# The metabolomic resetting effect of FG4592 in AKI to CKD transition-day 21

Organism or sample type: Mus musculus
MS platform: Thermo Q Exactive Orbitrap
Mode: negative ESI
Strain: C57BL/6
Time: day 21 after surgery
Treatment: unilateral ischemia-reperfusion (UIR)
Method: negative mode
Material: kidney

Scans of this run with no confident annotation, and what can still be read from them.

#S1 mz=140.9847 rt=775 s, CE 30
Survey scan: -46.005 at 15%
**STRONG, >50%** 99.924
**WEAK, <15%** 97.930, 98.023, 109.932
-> Likely inorganic or metal-containing ion.

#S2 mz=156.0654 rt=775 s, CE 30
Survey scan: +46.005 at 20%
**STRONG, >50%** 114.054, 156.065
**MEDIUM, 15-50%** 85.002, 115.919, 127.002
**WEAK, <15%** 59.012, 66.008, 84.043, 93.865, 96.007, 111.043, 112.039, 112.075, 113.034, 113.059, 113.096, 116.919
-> Tentatively N-acetylproline, CC(=O)N1CCCC1C(=O)O (C7H11NO3, [M-H]-).

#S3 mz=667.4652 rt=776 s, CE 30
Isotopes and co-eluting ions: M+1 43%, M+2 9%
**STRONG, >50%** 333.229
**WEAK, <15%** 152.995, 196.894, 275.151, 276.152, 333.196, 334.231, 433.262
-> The ion at 333.229 would be the monomer if this is a proton-bound dimer. Candidate ion formulas, none certain: C33H68N2O9P-, score 0.09.

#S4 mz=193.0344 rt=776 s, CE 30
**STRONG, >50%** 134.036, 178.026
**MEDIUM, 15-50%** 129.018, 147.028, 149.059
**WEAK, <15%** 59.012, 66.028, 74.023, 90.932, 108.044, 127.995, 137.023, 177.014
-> Best ion formula, uncertain: C6H9O7-. The spectrum may be mixed.

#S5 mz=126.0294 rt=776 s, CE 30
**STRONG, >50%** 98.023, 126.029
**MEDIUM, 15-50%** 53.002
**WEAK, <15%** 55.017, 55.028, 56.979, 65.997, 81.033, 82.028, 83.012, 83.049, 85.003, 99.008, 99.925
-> C4H4N3O2-; most likely C4H5N3O2 as [M-H]-. No structure assigned. The spectrum may be mixed.

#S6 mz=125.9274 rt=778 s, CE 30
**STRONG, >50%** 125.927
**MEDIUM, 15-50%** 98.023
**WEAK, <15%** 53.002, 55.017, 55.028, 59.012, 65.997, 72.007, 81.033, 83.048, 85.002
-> No annotation. The spectrum may be mixed.

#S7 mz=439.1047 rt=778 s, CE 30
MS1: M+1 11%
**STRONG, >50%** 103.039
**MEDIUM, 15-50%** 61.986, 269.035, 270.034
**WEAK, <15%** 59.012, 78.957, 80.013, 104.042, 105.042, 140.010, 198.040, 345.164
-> Fragments with one fitting formula: 103.039 C4H7O3-, 59.012 C2H3O2-.

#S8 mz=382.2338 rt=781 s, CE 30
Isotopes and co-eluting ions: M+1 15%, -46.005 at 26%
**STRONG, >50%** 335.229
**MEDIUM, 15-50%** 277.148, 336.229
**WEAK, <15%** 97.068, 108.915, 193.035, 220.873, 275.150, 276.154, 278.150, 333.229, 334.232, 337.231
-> Candidate ion formulas, none certain: C19H32N3O5-, score 0.73.

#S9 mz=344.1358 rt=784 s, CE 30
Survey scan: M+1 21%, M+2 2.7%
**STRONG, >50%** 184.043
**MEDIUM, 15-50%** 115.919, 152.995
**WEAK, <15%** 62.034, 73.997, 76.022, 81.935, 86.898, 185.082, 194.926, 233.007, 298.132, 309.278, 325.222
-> Candidate ion formulas, none certain: C14H23N3O5P-, score 0.17.

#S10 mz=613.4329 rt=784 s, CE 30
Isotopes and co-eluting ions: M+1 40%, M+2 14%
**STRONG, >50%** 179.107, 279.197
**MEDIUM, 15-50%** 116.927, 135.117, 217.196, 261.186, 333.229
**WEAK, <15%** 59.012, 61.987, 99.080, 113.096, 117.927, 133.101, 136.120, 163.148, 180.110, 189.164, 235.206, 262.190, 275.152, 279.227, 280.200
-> Fragments with one fitting formula: 163.148 C12H19-, 59.012 C2H3O2-.

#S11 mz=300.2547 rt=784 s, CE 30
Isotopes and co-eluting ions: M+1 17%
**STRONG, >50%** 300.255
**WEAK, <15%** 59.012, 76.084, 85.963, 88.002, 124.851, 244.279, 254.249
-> Precursor loses CH2O2 to 254.249. Fragments with one fitting formula: 59.012 C2H3O2-.

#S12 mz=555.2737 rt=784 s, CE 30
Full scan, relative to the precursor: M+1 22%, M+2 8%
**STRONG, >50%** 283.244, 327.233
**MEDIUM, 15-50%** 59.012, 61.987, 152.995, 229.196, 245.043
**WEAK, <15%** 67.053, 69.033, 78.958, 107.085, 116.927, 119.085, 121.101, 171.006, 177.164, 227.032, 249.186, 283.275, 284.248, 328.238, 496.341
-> The ion is C28H44O9P-.

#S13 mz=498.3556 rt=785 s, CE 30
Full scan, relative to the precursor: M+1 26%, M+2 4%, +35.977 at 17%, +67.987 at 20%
**STRONG, >50%** 74.023 [C2H4NO2-], 226.217 [C14H28NO-], 454.330
**MEDIUM, 15-50%** 152.070 [C8H10NO2-], 200.140, 283.240, 410.340
**WEAK, <15%** 118.049 [C4H8NO3-], 130.085, 143.117, 152.995, 169.097 [C8H13N2O2-], 187.108 [C8H15N2O3-], 226.157, 227.220, 266.212, 270.208, 379.298, 397.307, 436.355, 455.333, 498.360
-> C26H48N3O6-; most likely C26H49N3O6 as [M-H]-. No structure assigned.

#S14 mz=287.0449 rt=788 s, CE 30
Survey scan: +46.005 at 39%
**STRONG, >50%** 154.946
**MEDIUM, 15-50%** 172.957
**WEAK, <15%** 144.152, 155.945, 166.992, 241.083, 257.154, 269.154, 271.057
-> Likely inorganic or metal-containing ion.

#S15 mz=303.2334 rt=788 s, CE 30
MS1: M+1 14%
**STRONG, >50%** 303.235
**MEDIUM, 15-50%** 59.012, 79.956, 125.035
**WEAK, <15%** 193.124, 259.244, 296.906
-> Precursor loses CO2 to 259.244. Fragments with one fitting formula: 59.012 C2H3O2-.

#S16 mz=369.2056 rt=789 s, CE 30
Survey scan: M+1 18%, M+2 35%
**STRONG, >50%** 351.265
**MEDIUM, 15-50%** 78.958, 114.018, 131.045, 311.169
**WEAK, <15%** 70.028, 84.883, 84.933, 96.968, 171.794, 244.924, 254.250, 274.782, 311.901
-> Fragments with one fitting formula: 114.018 C4H4NO3-, 70.028 C3H4NO-.

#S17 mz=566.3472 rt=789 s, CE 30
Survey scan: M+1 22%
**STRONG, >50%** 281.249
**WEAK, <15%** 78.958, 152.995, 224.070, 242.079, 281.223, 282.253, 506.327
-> The ion is C27H53NO9P-.

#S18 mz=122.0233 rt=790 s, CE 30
**STRONG, >50%** 122.023 [C6H4NO2- (precursor)]
**MEDIUM, 15-50%** 65.997 [C3NO-], 94.028 [C5H4NO-]
**WEAK, <15%** 56.022, 61.987, 66.033, 94.979, 95.012 [C5H3O2-], 95.023
-> C6H4NO2-; most likely C6H5NO2 as [M-H]-. No structure assigned. The spectrum may be mixed.

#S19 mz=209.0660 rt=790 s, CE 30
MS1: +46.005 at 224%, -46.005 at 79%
**STRONG, >50%** 209.066 [C7H13O7- (precursor)]
**MEDIUM, 15-50%** 124.039, 163.060 [C6H11O5-], 181.071 [C6H13O6-], 191.056 [C7H11O6-]
**WEAK, <15%** 76.968, 77.922, 94.979, 101.023 [C4H5O3-]
-> Best ion formula, uncertain: C7H13O7-. Another ion of the same compound would help confirm this.

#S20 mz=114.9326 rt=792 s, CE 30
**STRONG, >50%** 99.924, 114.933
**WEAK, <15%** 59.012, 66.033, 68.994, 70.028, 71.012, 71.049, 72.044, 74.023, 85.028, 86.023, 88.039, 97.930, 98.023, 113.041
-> Not annotated.

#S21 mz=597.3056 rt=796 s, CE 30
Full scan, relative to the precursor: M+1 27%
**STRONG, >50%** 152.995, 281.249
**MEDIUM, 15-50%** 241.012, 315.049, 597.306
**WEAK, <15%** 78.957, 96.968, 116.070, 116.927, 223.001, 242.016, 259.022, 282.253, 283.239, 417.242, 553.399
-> The ion is C27H50O12P-.

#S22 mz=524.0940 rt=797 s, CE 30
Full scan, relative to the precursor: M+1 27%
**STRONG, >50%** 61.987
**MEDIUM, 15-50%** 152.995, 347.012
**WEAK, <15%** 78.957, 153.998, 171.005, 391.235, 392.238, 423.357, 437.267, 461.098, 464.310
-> Candidate ion formulas, none certain: C22H23NO12P-, score 0.31.
